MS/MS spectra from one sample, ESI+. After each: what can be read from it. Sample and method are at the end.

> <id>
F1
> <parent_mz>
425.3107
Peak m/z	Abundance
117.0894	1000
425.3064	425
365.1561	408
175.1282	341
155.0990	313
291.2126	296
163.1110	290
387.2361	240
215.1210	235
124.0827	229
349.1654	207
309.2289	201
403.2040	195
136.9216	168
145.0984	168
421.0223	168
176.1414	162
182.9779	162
Tentative composition C21H45O8+. RT 243 s.

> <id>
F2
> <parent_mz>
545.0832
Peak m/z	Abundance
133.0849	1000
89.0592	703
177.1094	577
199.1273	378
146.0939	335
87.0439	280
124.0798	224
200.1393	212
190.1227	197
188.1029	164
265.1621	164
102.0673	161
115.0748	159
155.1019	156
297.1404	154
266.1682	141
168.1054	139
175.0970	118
Small ions: 89.0592 C4H9O2+, 87.0439 C4H7O2+. Commonly read as 89.0592 (polyethylene glycol unit), though other structures fit. RT 244 s.

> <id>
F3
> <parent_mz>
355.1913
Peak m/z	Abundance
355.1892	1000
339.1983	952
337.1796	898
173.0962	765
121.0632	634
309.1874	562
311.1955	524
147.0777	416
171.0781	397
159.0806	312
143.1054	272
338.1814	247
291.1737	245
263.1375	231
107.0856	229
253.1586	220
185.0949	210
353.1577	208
Tentative composition C22H27O4+. This scan alone may not settle the call. RT 244 s.

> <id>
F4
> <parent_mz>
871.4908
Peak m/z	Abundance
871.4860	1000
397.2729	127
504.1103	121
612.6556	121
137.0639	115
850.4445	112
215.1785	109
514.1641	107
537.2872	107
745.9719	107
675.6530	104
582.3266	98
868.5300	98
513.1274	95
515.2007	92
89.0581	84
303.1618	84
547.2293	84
Tentative composition C39H76NaO19+. This ion alone may not settle the call. RT 245 s.

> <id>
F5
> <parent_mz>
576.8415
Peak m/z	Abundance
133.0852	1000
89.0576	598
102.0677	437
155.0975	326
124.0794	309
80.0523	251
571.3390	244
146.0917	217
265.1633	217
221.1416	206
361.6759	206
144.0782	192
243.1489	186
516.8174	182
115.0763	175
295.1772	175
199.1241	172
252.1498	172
Precursor loses C2H4O2 to 516.8174. Small ions: 146.0917 C5H12N3O2+. RT 245 s.

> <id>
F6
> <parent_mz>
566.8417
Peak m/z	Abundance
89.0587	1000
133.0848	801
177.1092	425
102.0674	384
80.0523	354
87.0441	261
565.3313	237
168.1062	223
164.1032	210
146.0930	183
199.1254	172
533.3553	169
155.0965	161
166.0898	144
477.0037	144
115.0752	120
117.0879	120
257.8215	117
Small ions: 89.0587 C4H9O2+, 87.0441 C4H7O2+. Commonly read as 89.0587 (polyethylene glycol unit), though other structures fit. RT 245 s.

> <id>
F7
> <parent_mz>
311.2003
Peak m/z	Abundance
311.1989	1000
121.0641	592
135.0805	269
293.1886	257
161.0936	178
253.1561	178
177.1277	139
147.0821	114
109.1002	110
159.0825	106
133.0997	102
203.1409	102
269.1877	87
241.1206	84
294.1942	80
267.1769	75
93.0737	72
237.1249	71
The ion is C21H27O2+. This scan alone may not settle the call. (p = 0.95). RT 246 s.
Structure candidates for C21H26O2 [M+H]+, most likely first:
- 17% CC(=O)C1=CCC2C3CCC4=CC(=O)C=CC4(C)C3CCC12C
- 6% CC=C1C(=O)CC2C3CCC4=CC(=O)C=CC4(C)C3CCC12C
- 4% C#CC1(O)CCC2C3CCc4cc(O)cc(C)c4C3CCC21C
- 73% none of these
Assigned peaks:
- 109.1002 C8H13+
- 121.0641 C8H9O+
- 135.0805 C9H11O+
- 177.1277 C12H17O+
- 241.1206 C16H17O2+
- 269.1877 C19H25O+
- 293.1886 C21H25O+
- 311.1989 C21H27O2+ precursor

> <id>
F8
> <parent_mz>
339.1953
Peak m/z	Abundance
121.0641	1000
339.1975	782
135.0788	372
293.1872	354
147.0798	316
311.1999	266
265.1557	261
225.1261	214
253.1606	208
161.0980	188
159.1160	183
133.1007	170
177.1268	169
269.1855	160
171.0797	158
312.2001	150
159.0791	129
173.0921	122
Precursor loses CO to 311.1999. Small ions: 159.1160 C12H15+, 133.1007 C10H13+. RT 247 s.

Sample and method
Organism: Homo sapiens
Acquired on: maXis
Study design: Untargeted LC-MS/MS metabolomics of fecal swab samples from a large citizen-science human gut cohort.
Clinical group: unhealthy (not otherwise specified)
Extract: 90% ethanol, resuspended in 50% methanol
Material: feces
Dataset: AmericanGut3K dataset
